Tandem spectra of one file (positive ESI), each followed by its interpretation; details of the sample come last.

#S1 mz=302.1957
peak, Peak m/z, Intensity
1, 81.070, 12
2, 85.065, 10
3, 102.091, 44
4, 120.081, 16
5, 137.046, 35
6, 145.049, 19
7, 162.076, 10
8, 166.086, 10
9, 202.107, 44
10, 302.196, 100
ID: Ion C15H28NO5+, likely [M+H]+ of C15H27NO5; structure open. (p = 0.83). RT 2.1 min.
Possible structures for C15H27NO5 [M+H]+ (probability): CC1(C)CC(O)CC(C)(C)N1CCOC(=O)CCC(=O)O, p=52% | other, p=48%
Peak assignments: 81.070: C6H9+ | 85.065: C5H9O+ | 102.091: C5H12NO+ | 120.081: C8H10N+ | 137.046: C7H7NO2+• | 145.049: C6H9O4+ | 162.076: C6H12NO4+ | 166.086: C9H12NO2+ | 202.107: C9H16NO4+ | 302.196: C15H28NO5+ precursor

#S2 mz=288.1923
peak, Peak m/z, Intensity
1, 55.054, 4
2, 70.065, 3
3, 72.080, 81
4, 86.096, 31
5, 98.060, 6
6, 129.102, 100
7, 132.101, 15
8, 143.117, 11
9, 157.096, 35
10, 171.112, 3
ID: Ion C13H26N3O4+, likely [M+H]+ of C13H25N3O4; structure open. A better scan would help confirm this. (p = 0.84). RT 3.7 min.
Possible structures for C13H25N3O4 [M+H]+ (probability): Val-Gly-Ile, CCC(C)C(NC(=O)CNC(=O)C(N)C(C)C)C(=O)O, p=11% | Val-Gly-Leu, CC(C)CC(NC(=O)CNC(=O)C(N)C(C)C)C(=O)O, p=9% | Gly-Val-Leu, CC(C)CC(NC(=O)C(NC(=O)CN)C(C)C)C(=O)O, p=3% | other, p=77%
Peak assignments: 55.054: C4H7+ | 72.080: C4H10N+ | 86.096: C5H12N+ | 98.060: C5H8NO+ | 129.102: C6H13N2O+ | 132.101: C6H14NO2+ | 143.117: C7H15N2O+ | 157.096: C7H13N2O2+

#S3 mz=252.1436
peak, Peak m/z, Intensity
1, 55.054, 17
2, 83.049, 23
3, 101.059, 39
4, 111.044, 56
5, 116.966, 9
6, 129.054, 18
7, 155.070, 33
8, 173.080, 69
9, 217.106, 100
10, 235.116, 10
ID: Tentatively 6-[2-(2-hydroxyethoxy)ethoxy]-6-oxohexanoic acid, O=C(O)CCCCC(=O)OCCOCCO (C10H18O6, [M+NH4]+). (p = 0.62). RT 3.7 min.
Possible structures for C10H18O6 [M+NH4]+ (probability): 6-[2-(2-hydroxyethoxy)ethoxy]-6-oxohexanoic acid, O=C(O)CCCCC(=O)OCCOCCO, p=62% | bis(2-hydroxyethyl) hexanedioate, O=C(CCCCC(=O)OCCO)OCCO, p=15% | other, p=23%
Peak assignments: 55.054: C4H7+ | 83.049: C5H7O+ | 101.059: C5H9O2+ | 111.044: C6H7O2+ | 129.054: C6H9O3+ | 155.070: C8H11O3+ | 173.080: C8H13O4+ | 217.106: C10H17O5+ | 235.116: C10H19O6+

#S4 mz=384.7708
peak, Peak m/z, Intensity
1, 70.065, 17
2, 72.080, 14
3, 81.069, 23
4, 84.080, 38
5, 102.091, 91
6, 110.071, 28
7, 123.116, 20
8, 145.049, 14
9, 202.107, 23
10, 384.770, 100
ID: By mass alone: 123.116 C9H15+, 84.080 C5H10N+, 81.069 C6H9+, 72.080 C4H10N+, 70.065 C4H8N+. Commonly read as 84.080 (lysine or pipecolate immonium), 70.065 (proline immonium), though other structures fit. RT 3.4 min.

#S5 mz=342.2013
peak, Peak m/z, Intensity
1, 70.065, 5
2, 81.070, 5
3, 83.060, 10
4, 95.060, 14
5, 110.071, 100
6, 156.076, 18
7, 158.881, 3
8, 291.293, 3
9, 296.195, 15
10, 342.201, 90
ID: Ion C16H28N3O5+, likely [M+H]+ of C16H27N3O5; structure open. Likely class: Carboxylic acids and derivatives. (p = 0.88). RT 3.0 min.
Possible structures for C16H27N3O5 [M+H]+ (probability): O=C(CC(O)CCCCCCCO)NC(Cc1cnc[nH]1)C(=O)O (in silico), p=16% | other, p=84%
Peak assignments: 70.065: C4H8N+ | 81.070: C6H9+ | 83.060: C4H7N2+ | 95.060: C5H7N2+ | 110.071: C5H8N3+ | 156.076: C6H10N3O2+ | 296.195: C15H26N3O3+ | 342.201: C16H28N3O5+ precursor

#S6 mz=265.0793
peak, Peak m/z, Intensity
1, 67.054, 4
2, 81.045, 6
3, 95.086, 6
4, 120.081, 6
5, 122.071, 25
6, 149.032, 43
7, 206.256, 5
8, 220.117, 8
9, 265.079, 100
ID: Tentatively Thymidine, Cc1cn(C2CC(O)C(CO)O2)c(=O)[nH]c1=O (C10H14N2O5, [M+Na]+). Likely class: Pyrimidine nucleosides. (p = 0.64). RT 1.5 min.
Possible structures for C10H14N2O5 [M+Na]+ (probability): Thymidine, Cc1cn(C2CC(O)C(CO)O2)c(=O)[nH]c1=O, p=64% | Cc1cn(C2OCC(O)C2CO)c(=O)nc1O, p=4% | other, p=32%
Peak assignments: 67.054: C5H7+ | 81.045: C4H5N2+ | 95.086: C7H11+ | 120.081: C8H10N+ | 122.071: C8H10O+• | 149.032: C5H6N2NaO2+ | 265.079: C10H14N2NaO5+ precursor

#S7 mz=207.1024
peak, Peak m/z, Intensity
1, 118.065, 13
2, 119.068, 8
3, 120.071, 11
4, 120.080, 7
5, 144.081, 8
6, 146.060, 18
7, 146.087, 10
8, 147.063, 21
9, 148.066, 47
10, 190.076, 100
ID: Tentative composition C11H13N2O2+. What was isolated is the M+2 isotope of that ion. RT 3.0 min.

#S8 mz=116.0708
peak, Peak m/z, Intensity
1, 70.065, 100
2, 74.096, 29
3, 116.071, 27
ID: [M+H]+ of C5H9NO2, probably Proline, O=C(O)C1CCCN1. Likely class: Carboxylic acids and derivatives. (p = 0.80). RT 1.3 min.
Possible structures for C5H9NO2 [M+H]+ (probability): Proline, O=C(O)C1CCCN1, p=80% | 2-(prop-1-enylamino)acetic acid, CC=CNCC(=O)O, p=3% | other, p=17%
Peak assignments: 70.065: C4H8N+ pyrrolinium (proline/pyrrolidine immonium) | 116.071: C5H10NO2+ precursor

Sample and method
Species: Mus musculus
Instrument: Q Exactive
Study: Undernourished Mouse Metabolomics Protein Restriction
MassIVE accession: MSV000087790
